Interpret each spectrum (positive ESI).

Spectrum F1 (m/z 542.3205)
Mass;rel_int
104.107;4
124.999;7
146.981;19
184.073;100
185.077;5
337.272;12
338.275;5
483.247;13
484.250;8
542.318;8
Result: Ion formula probably C26H50NNaO7P+. Likely class: Glycerophospholipids. Estimated probability 0.87. Eluted at 503 s.
Fragment ions: 104.107 C5H14NO+ | 146.981 C2H5NaO4P+ | 483.247 C23H41NaO7P+ | 542.318 C26H50NNaO7P+ precursor

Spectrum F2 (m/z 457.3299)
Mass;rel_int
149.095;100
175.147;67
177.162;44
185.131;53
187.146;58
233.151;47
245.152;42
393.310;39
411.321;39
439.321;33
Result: Likely formula C29H44O4 ([M+H]+, ion C29H45O4+). Eluted at 503 s.

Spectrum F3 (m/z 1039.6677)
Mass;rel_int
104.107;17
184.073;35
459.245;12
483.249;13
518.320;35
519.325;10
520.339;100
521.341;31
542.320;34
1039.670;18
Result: Ion formula probably C52H101N2O14P2+. A better scan would help confirm this. Much of the strong signal is not assigned to this ion. Eluted at 509 s.

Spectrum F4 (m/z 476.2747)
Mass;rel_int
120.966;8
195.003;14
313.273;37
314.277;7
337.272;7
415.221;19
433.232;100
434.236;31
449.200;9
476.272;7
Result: Tentatively the lipid LPE 16:0 (C21H44NO7P, [M+Na]+). Estimated probability 0.58. Eluted at 517 s.
Fragment ions: 195.003 C3H9NaO6P+ | 313.273 C19H37O3+ | 337.272 C19H38NaO3+ | 415.221 C19H37NaO6P+ | 433.232 C19H39NaO7P+ | 476.272 C21H44NNaO7P+ precursor

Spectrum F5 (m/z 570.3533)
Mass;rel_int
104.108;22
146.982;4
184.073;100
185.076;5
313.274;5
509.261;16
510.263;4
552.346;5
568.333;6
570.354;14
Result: Likely the lipid LPC 22:5 (C30H52NO7P, [M+H]+). Estimated probability 0.86. Eluted at 524 s.
Fragment ions: 104.108 C5H14NO+ | 184.073 C5H15NO4P+ | 313.274 C19H37O3+ | 552.346 C30H51NO6P+ | 570.354 C30H53NO7P+ precursor

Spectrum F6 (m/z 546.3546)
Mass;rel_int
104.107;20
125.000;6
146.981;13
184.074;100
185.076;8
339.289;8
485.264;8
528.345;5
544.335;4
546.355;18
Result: Likely the lipid LPC 20:3 (C28H52NO7P, [M+H]+). Estimated probability 0.72. Eluted at 526 s.
Fragment ions: 104.107 C5H14NO+ | 125.000 C2H6O4P+ | 184.074 C5H15NO4P+ | 339.289 C21H39O3+ | 528.345 C28H51NO6P+ | 546.355 C28H53NO7P+ precursor

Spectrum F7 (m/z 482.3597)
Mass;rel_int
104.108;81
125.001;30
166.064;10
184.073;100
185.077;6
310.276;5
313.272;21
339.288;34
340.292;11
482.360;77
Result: Likely the lipid LPC O-16:0 (C24H52NO6P, [M+H]+). Estimated probability 0.73. Eluted at 528 s.
Fragment ions: 104.108 C5H14NO+ | 125.001 C2H6O4P+ | 184.073 C5H15NO4P+ | 313.272 C19H37O3+ | 339.288 C21H39O3+ | 482.360 C24H53NO6P+ precursor

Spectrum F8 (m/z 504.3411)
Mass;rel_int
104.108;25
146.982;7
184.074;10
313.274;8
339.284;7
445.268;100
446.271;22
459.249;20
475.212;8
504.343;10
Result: Likely formula C24H52NO6P ([M+Na]+, ion C24H52NNaO6P+). Likely class: Glycerophospholipids. Estimated probability 0.97. Eluted at 529 s.
Fragment ions: 104.108 C5H14NO+ | 146.982 C2H5NaO4P+ | 313.274 C19H37O3+ | 445.268 C21H43NaO6P+ | 504.343 C24H52NNaO6P+ precursor

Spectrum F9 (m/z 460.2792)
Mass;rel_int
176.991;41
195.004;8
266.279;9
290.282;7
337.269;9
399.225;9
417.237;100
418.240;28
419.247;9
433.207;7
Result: Tentatively the lipid LPE O-16:1 (C21H44NO6P, [M+Na]+). Estimated probability 0.60. Eluted at 531 s.
Fragment ions: 176.991 C3H7NaO5P+ | 337.269 C19H38NaO3+ | 399.225 C19H37NaO5P+ | 417.237 C19H39NaO6P+

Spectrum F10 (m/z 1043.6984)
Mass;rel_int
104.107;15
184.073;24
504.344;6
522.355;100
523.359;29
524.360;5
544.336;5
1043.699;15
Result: Ion formula C52H105N2O14P2+; adduct and structure open. Much of the strong signal is not assigned to this ion. Eluted at 536 s.

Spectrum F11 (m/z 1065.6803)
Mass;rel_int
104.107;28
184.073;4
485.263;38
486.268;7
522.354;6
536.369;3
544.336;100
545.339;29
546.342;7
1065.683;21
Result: Ion formula C52H104N2NaO14P2+; adduct and structure open. Much of the strong signal is not assigned to this ion. Eluted at 536 s.

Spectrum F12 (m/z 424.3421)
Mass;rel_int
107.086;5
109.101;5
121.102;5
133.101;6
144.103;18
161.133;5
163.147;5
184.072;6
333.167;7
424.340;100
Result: Small ions: 161.133 C12H17+, 133.101 C10H13+, 121.102 C9H13+, 109.101 C8H13+, 107.086 C8H11+. No formula scored well. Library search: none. Eluted at 538 s.

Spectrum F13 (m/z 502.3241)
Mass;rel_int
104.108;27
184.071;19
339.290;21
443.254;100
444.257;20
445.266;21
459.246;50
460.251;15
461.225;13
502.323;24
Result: Tentatively the lipid LPC O-16:1 (C24H50NO6P, [M+Na]+). Estimated probability 0.61. Eluted at 539 s.
Fragment ions: 104.108 C5H14NO+ | 443.254 C21H41NaO6P+ | 445.266 C21H43NaO6P+ | 502.323 C24H50NNaO6P+ precursor

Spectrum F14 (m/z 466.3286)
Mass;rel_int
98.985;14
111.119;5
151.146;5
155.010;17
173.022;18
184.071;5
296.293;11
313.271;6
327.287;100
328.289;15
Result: Likely formula C23H48NO6P ([M+H]+, ion C23H49NO6P+). Likely class: Glycerophospholipids. Estimated probability 0.95. Eluted at 539 s.
Fragment ions: 98.985 H4O4P+ | 155.010 C3H8O5P+ | 173.022 C3H10O6P+ | 296.293 C19H38NO+ | 327.287 C20H39O3+

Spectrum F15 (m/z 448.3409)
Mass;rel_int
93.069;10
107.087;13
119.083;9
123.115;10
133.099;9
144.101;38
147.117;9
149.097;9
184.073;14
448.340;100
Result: Small ions: 147.117 C11H15+. No formula scored well. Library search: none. Eluted at 540 s.

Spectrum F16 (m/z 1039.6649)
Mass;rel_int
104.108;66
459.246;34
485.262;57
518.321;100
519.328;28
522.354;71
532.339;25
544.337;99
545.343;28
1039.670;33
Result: Small ions: 104.108 C5H14NO+. Commonly read as 104.108 (choline), though other structures fit. No formula scored well. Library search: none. Eluted at 541 s.

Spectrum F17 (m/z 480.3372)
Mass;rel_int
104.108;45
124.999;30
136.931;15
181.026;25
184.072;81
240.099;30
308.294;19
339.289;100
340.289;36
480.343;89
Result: Small ions: 104.108 C5H14NO+. Commonly read as 104.108 (choline), though other structures fit. No formula scored well. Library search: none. Eluted at 544 s.

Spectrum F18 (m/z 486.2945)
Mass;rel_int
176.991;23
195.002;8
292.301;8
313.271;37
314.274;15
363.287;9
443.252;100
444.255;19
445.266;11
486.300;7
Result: Likely the lipid LPE O-18:2 (C23H46NO6P, [M+Na]+). Estimated probability 0.76. Eluted at 545 s.
Fragment ions: 176.991 C3H7NaO5P+ | 195.002 C3H9NaO6P+ | 292.301 C20H38N+ | 313.271 C19H37O3+ | 363.287 C21H40NaO3+ | 443.252 C21H41NaO6P+ | 445.266 C21H43NaO6P+ | 486.300 C23H46NNaO6P+ precursor

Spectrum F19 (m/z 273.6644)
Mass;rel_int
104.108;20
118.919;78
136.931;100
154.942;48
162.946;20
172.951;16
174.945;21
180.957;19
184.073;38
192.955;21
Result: Likely inorganic or metal-containing ion. Estimated probability 0.80. Eluted at 546 s.

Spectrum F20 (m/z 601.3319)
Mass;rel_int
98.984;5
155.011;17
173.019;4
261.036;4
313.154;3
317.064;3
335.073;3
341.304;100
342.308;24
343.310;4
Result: Likely the lipid LPI 18:0 (C27H53O12P, [M+H]+). Estimated probability 0.78. Eluted at 552 s.
Fragment ions: 98.984 H4O4P+ | 155.011 C3H8O5P+ | 261.036 C6H14O9P+ | 341.304 C21H41O3+

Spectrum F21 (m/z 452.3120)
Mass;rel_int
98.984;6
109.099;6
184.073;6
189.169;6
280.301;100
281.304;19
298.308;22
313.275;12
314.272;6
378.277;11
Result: Ion formula probably C22H47NO6P+. Estimated probability 0.80. Eluted at 553 s.
Fragment ions: 98.984 H4O4P+ | 184.073 C5H15NO4P+ | 280.301 C19H38N+ | 298.308 C19H40NO+ | 313.275 C19H37O3+ | 378.277 C19H41NO4P+

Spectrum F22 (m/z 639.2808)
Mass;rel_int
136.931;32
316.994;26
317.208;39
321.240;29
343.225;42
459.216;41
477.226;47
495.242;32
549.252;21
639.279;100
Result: Precursor loses C6H10O5 to 477.226, C6H12O6 to 459.216. No formula scored well. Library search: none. Eluted at 553 s.

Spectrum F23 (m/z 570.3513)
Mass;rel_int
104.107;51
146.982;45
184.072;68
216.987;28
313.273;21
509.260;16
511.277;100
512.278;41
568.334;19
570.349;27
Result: Likely formula C28H54NO7P ([M+Na]+, ion C28H54NNaO7P+). Likely class: Glycerophospholipids. Estimated probability 0.76. Eluted at 555 s.
Fragment ions: 104.107 C5H14NO+ | 146.982 C2H5NaO4P+ | 216.987 C5H7NaO6P+ | 313.273 C19H37O3+ | 511.277 C25H45NaO7P+ | 570.349 C28H54NNaO7P+ precursor

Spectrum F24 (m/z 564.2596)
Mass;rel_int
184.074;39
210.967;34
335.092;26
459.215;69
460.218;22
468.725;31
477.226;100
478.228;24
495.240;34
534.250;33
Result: Precursor loses CH2O to 534.250. No formula scored well. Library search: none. Eluted at 558 s.

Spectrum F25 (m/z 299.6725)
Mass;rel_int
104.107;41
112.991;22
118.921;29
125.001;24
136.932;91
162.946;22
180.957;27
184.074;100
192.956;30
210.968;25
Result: Likely inorganic or metal-containing ion. Estimated probability 0.80. Eluted at 570 s.

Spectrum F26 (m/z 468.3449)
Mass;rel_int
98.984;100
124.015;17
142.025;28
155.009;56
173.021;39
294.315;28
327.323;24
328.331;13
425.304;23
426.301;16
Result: Likely the lipid LPE O-18:0 (C23H50NO6P, [M+H]+). Estimated probability 0.85. Eluted at 571 s.
Fragment ions: 98.984 H4O4P+ | 124.015 C2H7NO3P+ | 142.025 C2H9NO4P+ | 173.021 C3H10O6P+ | 294.315 C20H40N+ | 327.323 C21H43O2+ | 425.304 C21H46O6P+ | 426.301 C20H45NO6P+

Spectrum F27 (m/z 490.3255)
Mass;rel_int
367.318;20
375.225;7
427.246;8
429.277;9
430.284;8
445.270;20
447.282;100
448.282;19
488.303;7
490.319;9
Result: Tentatively the lipid LPE O-18:0 (C23H50NO6P, [M+Na]+). Estimated probability 0.59. Eluted at 573 s.
Fragment ions: 367.318 C21H44NaO3+ | 375.225 C17H37NaO5P+ | 429.277 C21H43NaO5P+ | 445.270 C21H43NaO6P+ | 447.282 C21H45NaO6P+ | 448.282 C20H44NNaO6P+

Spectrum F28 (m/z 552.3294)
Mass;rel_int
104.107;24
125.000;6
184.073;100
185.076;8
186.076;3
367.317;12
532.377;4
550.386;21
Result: Ion formula probably C26H51NO9P+. A better scan would help confirm this. Estimated probability 0.76. Eluted at 574 s.
Fragment ions: 104.107 C5H14NO+ | 125.000 C2H6O4P+ | 184.073 C5H15NO4P+

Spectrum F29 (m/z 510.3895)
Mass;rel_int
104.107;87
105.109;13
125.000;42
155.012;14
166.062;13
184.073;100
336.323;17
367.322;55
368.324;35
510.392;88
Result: Likely the lipid LPC O-18:0 (C26H56NO6P, [M+H]+). Estimated probability 0.78. Eluted at 575 s.
Fragment ions: 104.107 C5H14NO+ | 125.000 C2H6O4P+ | 166.062 C5H13NO3P+ | 184.073 C5H15NO4P+ | 367.322 C23H43O3+ | 510.392 C26H57NO6P+ precursor

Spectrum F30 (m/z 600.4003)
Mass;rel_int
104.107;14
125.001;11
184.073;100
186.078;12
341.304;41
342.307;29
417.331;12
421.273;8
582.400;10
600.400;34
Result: Likely formula C32H58NO7P ([M+H]+, ion C32H59NO7P+). Likely class: Glycerophospholipids. Estimated probability 0.81. Eluted at 583 s.
Fragment ions: 104.107 C5H14NO+ | 125.001 C2H6O4P+ | 184.073 C5H15NO4P+ | 341.304 C21H41O3+ | 421.273 C21H42O6P+

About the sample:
Instrument: maXis
Preparation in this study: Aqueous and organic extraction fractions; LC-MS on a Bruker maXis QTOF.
Run type: pooled QC
Project: Mouse dataset
Keywords: Mouse
MassIVE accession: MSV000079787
